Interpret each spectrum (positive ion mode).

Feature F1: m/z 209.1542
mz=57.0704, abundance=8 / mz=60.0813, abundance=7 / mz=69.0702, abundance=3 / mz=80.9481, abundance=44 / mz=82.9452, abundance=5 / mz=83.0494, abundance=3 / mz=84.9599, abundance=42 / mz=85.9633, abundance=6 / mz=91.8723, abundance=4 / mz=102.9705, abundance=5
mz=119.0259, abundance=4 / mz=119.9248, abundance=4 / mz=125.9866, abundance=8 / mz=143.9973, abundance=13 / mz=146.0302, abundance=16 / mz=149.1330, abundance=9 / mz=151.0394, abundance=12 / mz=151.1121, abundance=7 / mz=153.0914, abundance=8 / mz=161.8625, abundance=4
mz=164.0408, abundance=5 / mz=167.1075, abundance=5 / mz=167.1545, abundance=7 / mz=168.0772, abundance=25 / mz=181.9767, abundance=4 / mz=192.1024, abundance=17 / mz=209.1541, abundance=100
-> Best ion formula, uncertain: C13H21O2+. A better scan would help confirm this. Some main peaks are unassigned, so the spectrum may be mixed. It comes off at 3.8 min.

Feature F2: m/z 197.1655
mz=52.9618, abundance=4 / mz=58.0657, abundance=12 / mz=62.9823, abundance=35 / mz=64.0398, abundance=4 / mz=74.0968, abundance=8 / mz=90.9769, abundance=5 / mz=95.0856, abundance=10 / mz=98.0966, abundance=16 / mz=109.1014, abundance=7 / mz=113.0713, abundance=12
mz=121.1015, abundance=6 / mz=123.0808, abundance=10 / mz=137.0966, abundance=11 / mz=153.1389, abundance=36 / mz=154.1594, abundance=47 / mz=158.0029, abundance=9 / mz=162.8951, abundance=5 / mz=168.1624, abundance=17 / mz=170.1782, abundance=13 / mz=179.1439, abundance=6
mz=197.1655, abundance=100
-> Best ion formula, uncertain: C11H21N2O+. Confidence 0.70. It comes off at 3.8 min.
Assigned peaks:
- 197.1655: precursor
- 154.1594: C10H20N+ (loss of HNCO)
- 153.1389: C9H17N2+ (loss of C2H4O)
- 137.0966: C9H13O+ (loss of C2H8N2)
- 123.0808: C8H11O+ (loss of C3H10N2)
- 121.1015: C9H13+ (loss of C2H8N2O)
- 113.0713: C5H9N2O+ (loss of C6H12)
- 109.1014: C8H13+ (loss of C3H8N2O)
- 98.0966: C6H12N+ (loss of C5H9NO)
- 95.0856: C7H11+
- 74.0968: C4H12N+
- 58.0657: C3H8N+
Candidates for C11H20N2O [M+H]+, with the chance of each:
- CC(C)=CCCC(C)=CCNC(N)=O (in silico) 0.15
- none of these 0.85

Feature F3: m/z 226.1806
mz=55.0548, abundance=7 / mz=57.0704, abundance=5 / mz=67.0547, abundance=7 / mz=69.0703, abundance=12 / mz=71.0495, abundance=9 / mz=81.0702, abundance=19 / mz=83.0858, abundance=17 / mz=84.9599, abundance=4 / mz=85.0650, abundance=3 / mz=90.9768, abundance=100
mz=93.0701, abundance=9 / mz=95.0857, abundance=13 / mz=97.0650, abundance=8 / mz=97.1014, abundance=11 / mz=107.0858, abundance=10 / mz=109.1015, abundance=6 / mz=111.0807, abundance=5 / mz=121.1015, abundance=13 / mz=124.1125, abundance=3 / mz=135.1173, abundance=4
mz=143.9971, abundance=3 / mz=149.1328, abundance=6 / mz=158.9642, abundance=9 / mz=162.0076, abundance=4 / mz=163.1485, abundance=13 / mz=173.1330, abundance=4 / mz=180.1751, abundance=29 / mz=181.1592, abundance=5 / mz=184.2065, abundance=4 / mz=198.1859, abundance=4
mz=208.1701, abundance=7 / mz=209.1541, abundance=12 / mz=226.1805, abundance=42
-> Best ion formula, uncertain: C13H24NO2+. Confidence 0.88. It comes off at 3.8 min.
Assigned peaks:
- 226.1805: precursor
- 209.1541: C13H21O2+ (loss of NH3)
- 208.1701: C13H22NO+ (loss of H2O)
- 181.1592: C12H21O+ (loss of CH3NO)
- 180.1751: C12H22N+ (loss of CH2O2)
- 163.1485: C12H19+ (loss of CH5NO2)
- 149.1328: C11H17+ (loss of C2H7NO2)
- 135.1173: C10H15+ (loss of C3H9NO2)
- 121.1015: C9H13+
- 111.0807: C7H11O+
- 109.1015: C8H13+
- 107.0858: C8H11+
- 97.1014: C7H13+
- 97.0650: C6H9O+
- 95.0857: C7H11+
- 93.0701: C7H9+
- 83.0858: C6H11+
- 81.0702: C6H9+
- 71.0495: C4H7O+
- 69.0703: C5H9+
- 67.0547: C5H7+
- 57.0704: C4H9+
- 55.0548: C4H7+

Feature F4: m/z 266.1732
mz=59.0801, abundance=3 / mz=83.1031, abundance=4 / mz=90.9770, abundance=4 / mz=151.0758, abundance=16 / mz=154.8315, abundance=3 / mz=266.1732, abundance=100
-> The ion is C13H25NNaO3+. Another ion of the same compound would help confirm this. It comes off at 3.8 min.

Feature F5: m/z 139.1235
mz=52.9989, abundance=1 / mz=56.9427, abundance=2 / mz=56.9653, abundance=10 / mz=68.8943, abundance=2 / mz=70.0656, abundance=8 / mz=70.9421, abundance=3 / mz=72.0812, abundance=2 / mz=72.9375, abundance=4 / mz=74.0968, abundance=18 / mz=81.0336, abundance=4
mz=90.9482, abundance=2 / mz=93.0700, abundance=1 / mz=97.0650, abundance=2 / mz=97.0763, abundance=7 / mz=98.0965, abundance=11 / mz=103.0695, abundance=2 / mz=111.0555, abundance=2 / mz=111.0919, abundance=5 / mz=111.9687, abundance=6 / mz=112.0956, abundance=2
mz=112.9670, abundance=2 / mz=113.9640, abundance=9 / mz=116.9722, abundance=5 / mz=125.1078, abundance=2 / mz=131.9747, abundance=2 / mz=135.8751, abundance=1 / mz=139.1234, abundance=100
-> Best ion formula, uncertain: C8H15N2+. The call may need more than this one scan. Confidence 0.73. It comes off at 3.9 min.
Assigned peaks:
- 139.1234: precursor
- 125.1078: C7H13N2+ (loss of CH2)
- 111.0919: C6H11N2+ (loss of C2H4)
- 98.0965: C6H12N+ (loss of C2H3N)
- 97.0763: C5H9N2+ (loss of C3H6)
- 93.0700: C7H9+ (loss of CH6N2)
- 74.0968: C4H12N+ (loss of C4H3N)
- 72.0812: C4H10N+ (loss of C4H5N)
- 70.0656: C4H8N+ (loss of C4H7N)

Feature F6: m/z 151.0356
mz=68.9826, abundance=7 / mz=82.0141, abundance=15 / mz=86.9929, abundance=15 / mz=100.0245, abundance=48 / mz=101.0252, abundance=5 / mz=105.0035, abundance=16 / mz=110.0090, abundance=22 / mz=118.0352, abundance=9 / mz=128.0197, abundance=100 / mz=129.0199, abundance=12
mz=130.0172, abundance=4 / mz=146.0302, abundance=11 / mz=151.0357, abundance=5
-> Reads as magnesium adduct ion (MgC5H7N2O2+). Confidence 0.79. It comes off at 3.9 min.

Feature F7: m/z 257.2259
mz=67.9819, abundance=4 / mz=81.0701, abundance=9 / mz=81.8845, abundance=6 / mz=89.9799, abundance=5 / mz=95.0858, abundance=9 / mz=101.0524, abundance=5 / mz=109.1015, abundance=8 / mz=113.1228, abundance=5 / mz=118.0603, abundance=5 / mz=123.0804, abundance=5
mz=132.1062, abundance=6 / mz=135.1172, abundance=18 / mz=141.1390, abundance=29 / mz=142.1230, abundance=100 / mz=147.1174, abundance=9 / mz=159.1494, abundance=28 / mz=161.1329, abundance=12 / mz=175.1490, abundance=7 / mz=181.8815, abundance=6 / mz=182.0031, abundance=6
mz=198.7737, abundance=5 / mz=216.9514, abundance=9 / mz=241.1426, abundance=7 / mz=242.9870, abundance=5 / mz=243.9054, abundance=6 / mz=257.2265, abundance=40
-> The ion is C19H29+. A better scan would help confirm this. Some main peaks are unassigned, so the spectrum may be mixed. It comes off at 3.9 min.

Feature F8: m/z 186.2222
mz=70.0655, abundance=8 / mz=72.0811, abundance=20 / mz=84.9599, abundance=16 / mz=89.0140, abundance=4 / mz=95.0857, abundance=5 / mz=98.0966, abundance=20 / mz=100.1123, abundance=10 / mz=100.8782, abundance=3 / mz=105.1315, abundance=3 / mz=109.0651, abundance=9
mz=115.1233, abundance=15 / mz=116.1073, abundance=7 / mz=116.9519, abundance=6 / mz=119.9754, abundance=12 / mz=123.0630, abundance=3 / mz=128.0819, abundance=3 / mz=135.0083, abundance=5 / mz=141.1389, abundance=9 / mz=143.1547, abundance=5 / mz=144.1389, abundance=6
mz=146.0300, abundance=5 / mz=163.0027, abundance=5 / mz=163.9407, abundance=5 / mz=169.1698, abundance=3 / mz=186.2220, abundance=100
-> Best ion formula, uncertain: C12H28N+. It comes off at 3.9 min.

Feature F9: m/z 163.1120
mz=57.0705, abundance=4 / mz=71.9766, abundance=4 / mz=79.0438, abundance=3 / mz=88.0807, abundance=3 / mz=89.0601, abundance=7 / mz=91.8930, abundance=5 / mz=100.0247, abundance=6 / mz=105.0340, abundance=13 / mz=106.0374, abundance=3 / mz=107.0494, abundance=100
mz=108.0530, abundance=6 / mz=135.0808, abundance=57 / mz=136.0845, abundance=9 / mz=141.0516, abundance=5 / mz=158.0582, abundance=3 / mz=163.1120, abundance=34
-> The ion is C11H15O+. A better scan would help confirm this. Confidence 0.97. It comes off at 4.0 min.
Assigned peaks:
- 163.1120: precursor
- 135.0808: C9H11O+ (loss of C2H4)
- 107.0494: C7H7O+ (loss of C4H8)
- 105.0340: C7H5O+ (loss of C4H10)
- 57.0705: C4H9+

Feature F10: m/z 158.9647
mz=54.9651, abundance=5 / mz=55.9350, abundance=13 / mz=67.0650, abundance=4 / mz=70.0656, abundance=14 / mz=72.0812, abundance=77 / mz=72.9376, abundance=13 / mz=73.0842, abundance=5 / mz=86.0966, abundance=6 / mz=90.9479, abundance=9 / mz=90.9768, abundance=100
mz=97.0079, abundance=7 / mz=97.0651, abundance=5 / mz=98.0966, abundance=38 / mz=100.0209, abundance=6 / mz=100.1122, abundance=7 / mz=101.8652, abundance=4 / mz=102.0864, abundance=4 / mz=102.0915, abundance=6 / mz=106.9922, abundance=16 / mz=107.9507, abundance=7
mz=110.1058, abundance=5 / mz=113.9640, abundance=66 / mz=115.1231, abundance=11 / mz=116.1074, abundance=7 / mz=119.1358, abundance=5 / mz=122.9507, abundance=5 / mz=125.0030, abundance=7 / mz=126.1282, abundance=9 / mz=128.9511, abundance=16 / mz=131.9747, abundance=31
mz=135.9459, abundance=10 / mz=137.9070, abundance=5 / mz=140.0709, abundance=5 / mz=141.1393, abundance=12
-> Reads as inorganic or metal-containing ion. A better scan would help confirm this. Confidence 0.78. It comes off at 4.0 min.

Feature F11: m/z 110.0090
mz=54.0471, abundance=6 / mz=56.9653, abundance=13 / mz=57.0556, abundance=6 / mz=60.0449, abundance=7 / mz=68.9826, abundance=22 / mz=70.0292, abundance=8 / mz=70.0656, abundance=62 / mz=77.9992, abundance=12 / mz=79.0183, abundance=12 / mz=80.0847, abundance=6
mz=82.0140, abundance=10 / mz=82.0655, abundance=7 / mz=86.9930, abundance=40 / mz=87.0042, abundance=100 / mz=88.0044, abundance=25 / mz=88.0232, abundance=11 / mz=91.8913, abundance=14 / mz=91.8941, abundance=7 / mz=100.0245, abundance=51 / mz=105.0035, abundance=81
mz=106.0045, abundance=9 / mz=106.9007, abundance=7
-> Reads as magnesium adduct ion (MgC3H4NO2+). Confidence 0.78. It comes off at 4.0 min.

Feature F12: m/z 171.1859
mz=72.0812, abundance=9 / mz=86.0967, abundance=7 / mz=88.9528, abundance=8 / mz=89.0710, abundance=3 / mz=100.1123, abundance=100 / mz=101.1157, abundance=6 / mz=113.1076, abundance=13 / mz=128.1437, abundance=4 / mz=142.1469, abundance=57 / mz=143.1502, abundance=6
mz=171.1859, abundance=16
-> Likely formula C10H22N2 ([M+H]+, ion C10H23N2+). Confidence 0.88. It comes off at 4.0 min.
Assigned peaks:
- 171.1859: precursor
- 128.1437: C8H18N+ (loss of C2H5N)
- 113.1076: C6H13N2+ (loss of C4H10)
- 100.1123: C6H14N+ (loss of C4H9N)
- 86.0967: C5H12N+ (loss of C5H11N)
- 72.0812: C4H10N+ (loss of C6H13N)
Candidates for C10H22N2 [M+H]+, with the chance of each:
- N,N,N',N'-tetraethylethene-1,2-diamine, CCN(C=CN(CC)CC)CC 0.17
- none of these 0.83

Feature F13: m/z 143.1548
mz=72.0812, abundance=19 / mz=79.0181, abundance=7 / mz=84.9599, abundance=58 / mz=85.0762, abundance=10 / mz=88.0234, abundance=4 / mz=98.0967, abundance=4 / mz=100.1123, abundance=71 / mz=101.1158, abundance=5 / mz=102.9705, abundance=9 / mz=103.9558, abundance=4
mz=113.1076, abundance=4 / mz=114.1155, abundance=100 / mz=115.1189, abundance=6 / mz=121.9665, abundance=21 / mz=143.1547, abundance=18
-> Likely formula C8H18N2 ([M+H]+, ion C8H19N2+). Confidence 0.75. It comes off at 4.0 min.
Assigned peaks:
- 143.1547: precursor
- 100.1123: C6H14N+ (loss of C2H5N)
- 85.0762: C4H9N2+ (loss of C4H10)
- 72.0812: C4H10N+ (loss of C4H9N)

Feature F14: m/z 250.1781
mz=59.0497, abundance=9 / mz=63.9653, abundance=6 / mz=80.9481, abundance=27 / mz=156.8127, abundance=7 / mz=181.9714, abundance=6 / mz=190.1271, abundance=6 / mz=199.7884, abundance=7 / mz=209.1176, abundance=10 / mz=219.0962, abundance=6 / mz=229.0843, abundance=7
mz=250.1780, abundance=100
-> The ion is C13H25NNaO2+. Another ion of the same compound would help confirm this. It comes off at 4.0 min.

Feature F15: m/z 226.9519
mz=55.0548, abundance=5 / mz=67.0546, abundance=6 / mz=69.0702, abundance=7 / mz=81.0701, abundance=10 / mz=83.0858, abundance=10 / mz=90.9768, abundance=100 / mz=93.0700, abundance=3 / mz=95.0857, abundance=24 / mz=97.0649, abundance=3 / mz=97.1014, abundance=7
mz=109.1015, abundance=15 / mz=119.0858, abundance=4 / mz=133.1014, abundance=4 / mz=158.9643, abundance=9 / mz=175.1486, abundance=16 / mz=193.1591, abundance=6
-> Reads as salt cluster ion (C3HO4F3Na3+). Confidence 0.95. It comes off at 4.1 min.

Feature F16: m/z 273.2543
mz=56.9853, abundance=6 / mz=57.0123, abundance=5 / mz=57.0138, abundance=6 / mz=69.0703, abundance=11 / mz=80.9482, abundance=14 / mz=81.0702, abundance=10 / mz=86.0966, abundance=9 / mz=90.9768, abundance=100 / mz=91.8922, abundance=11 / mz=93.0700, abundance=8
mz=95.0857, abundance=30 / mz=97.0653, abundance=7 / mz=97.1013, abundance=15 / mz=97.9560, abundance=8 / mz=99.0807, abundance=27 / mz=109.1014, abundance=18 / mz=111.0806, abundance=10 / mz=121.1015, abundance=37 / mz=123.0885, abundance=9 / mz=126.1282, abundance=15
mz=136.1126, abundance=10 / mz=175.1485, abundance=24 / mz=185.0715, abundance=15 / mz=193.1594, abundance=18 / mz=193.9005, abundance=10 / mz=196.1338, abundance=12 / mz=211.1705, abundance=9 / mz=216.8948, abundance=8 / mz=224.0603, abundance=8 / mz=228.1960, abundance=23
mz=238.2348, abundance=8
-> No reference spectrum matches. Formula: undetermined. Losses from the precursor: C2H7N to 228.1960. Small ions: 126.1282 C8H16N+, 109.1014 C8H13+, 99.0807 C6H11O+, 97.1013 C7H13+, 95.0857 C7H11+, 86.0966 C5H12N+, 81.0702 C6H9+, 69.0703 C5H9+. It comes off at 4.1 min.

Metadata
Organism or sample type: Homo sapiens
Mass spectrometer: Q Exactive
Study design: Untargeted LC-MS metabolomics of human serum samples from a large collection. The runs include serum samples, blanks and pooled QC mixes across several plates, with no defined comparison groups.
Material: serum
Title: U19 T1000 Serum Untargeted Metabolomics
